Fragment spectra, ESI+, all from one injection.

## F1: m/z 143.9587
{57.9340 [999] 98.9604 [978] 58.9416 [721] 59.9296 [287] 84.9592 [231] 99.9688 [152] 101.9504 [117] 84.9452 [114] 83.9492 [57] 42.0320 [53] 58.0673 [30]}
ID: Reads as inorganic or metal-containing ion. (p = 0.80). It comes off at 594 s.

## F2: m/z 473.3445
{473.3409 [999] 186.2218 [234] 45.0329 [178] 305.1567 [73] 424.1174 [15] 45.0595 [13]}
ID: Best ion formula, uncertain: C24H50NaO7+. Likely class: Organooxygen compounds. This scan alone may not settle the call. (p = 0.79). It comes off at 548 s.
Peaks:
45.0329 C2H5O+
305.1567 C12H26NaO7+
473.3409 precursor

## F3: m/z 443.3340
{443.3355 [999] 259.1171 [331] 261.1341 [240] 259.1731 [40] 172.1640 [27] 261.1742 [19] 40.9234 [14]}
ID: Best ion formula, uncertain: C23H48NaO6+. This scan alone may not settle the call. It comes off at 577 s.

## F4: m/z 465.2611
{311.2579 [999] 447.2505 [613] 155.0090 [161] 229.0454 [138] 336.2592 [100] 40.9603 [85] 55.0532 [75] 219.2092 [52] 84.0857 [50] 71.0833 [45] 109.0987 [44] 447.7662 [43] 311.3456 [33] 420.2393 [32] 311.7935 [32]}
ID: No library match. Tentative formulas, best first: C27H38NaO5+ (59% of fragment height); C24H37N2O7+ (58% of fragment height). Precursor loses H2O to 447.2505. Low-mass fragments fit 55.0532 C4H7+. It comes off at 590 s.

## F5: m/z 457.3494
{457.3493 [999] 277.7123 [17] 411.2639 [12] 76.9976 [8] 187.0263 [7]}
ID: Best ion formula, uncertain: C24H50NaO6+. This scan alone may not settle the call. It comes off at 580 s.

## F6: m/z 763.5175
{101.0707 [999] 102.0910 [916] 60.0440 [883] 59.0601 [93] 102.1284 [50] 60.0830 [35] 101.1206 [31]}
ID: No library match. Formula: undetermined. Low-mass fragments fit 102.1284 C6H16N+, 101.0707 C4H9N2O+, 60.0440 C2H6NO+, 59.0601 C2H7N2+. It comes off at 523 s.

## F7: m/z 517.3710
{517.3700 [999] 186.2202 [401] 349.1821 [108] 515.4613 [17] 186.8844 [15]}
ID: Best ion formula, uncertain: C26H54NaO8+. This scan alone may not settle the call. It comes off at 545 s.

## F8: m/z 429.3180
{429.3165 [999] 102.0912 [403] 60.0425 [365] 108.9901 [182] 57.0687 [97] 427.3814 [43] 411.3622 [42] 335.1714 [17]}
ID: Best ion formula, uncertain: C22H46NaO6+. This scan alone may not settle the call. It comes off at 583 s.

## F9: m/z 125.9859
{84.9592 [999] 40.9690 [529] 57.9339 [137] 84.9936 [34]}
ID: Reads as inorganic or metal-containing ion. This scan alone may not settle the call. (p = 0.77). It comes off at 594 s.

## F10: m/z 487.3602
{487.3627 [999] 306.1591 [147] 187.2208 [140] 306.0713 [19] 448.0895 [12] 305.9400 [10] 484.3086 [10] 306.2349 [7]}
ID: Best ion formula, uncertain: C25H52NaO7+. This scan alone may not settle the call. It comes off at 556 s.

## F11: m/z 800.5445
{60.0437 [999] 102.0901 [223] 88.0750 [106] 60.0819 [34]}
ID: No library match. Formula: undetermined. Low-mass fragments fit 88.0750 C4H10NO+, 60.0437 C2H6NO+. It comes off at 584 s.

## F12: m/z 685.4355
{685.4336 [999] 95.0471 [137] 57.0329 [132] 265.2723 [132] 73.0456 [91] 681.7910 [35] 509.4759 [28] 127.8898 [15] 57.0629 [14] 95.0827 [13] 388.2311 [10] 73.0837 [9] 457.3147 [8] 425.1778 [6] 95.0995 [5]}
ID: Best ion formula, uncertain: C42H63NaO4P+. Another ion of the same compound would help confirm this. It comes off at 519 s.

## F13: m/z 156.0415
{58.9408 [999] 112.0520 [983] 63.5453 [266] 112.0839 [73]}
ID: Ion C3H11NO4P+, likely [M+H]+ of C3H10NO4P; structure open. Much of the strong signal is not assigned to this ion. It comes off at 590 s.

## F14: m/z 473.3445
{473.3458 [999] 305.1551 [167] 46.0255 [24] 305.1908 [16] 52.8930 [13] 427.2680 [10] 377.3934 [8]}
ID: Likely Hexaethylene glycol monododecyl ether, CCCCCCCCCCCCOCCOCCOCCOCCOCCOCCO or a close isomer (C24H50O7, [M+Na]+). Likely class: Organooxygen compounds. (p = 0.70). It comes off at 581 s.
Ranked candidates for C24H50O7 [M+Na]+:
Hexaethylene glycol monododecyl ether, CCCCCCCCCCCCOCCOCCOCCOCCOCCOCCO 0.70
none of these 0.30
Peaks:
305.1551 C12H26NaO7+
473.3458 precursor

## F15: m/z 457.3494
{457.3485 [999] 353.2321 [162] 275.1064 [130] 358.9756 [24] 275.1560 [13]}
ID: Best ion formula, uncertain: C24H50NaO6+. This scan alone may not settle the call. It comes off at 543 s.

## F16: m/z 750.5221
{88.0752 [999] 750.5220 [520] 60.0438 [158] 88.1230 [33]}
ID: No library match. Formula: undetermined. Low-mass fragments fit 88.0752 C4H10NO+, 60.0438 C2H6NO+. It comes off at 521 s.

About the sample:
Organism: Thapsia garganica
Preparation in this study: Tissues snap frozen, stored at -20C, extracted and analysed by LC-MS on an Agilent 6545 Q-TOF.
Title: Thapsia Chemical Defense
Tags: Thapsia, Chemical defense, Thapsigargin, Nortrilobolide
